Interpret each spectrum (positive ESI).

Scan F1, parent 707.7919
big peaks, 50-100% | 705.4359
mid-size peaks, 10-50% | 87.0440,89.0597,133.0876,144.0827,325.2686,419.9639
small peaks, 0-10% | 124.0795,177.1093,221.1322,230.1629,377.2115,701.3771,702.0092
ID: Low-mass fragments fit 89.0597 C4H9O2+, 87.0440 C4H7O2+. Often a marker: 89.0597 (polyethylene glycol unit); isomers are possible. Formula: undetermined. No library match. Observed at 404 s.

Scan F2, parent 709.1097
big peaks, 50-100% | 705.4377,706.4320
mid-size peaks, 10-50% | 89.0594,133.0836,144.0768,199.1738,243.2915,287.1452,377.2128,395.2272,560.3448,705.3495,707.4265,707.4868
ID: Low-mass fragments fit 89.0594 C4H9O2+. Often a marker: 89.0594 (polyethylene glycol unit); isomers are possible. Formula: undetermined. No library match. Observed at 404 s.

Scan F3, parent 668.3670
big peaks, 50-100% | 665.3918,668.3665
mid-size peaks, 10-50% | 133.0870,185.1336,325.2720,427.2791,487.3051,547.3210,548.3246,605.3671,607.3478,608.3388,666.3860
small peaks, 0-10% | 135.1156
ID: Formula: undetermined. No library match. Observed at 404 s.

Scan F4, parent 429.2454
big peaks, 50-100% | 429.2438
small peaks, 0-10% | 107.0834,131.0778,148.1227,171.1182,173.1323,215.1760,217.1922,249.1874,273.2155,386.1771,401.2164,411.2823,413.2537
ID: Low-mass fragments fit 173.1323 C13H17+. Formula: undetermined. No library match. Observed at 345 s.

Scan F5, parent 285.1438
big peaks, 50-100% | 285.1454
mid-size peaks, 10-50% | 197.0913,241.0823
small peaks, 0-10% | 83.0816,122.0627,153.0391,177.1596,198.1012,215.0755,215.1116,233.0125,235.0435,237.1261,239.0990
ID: Best ion formula, uncertain: C13H21N2O5+. This scan alone may not settle the call. Observed at 49 s.

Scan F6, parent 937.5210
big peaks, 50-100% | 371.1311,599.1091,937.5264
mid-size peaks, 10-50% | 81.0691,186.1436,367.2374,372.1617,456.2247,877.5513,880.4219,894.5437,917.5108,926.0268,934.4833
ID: Precursor loses HF to 917.5108. Low-mass fragments fit 81.0691 C6H9+. Formula: undetermined. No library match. Observed at 362 s.

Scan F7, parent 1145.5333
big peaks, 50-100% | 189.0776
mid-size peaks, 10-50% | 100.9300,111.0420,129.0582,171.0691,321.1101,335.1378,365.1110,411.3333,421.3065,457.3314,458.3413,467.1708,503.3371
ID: The ion is C55H85O25+. This scan alone may not settle the call. Observed at 259 s.

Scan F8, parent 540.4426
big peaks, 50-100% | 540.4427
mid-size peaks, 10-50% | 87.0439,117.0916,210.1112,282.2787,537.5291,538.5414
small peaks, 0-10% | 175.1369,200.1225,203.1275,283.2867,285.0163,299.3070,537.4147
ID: Low-mass fragments fit 117.0916 C6H13O2+, 87.0439 C4H7O2+. Formula: undetermined. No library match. Observed at 532 s.

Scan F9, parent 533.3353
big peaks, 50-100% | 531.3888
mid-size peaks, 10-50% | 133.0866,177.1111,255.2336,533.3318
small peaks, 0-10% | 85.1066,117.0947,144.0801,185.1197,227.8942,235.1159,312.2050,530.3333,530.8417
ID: Low-mass fragments fit 144.0801 C10H10N+, 133.0866 C6H13O3+. Formula: undetermined. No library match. Observed at 405 s.

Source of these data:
Sample origin: Homo sapiens
Acquired on: maXis impact HD
Extract: 90% ethanol-water
Method: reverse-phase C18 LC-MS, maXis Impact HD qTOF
Material: stool (fecal swab)
Data set: American Gut Phase 1 - Metabolomics
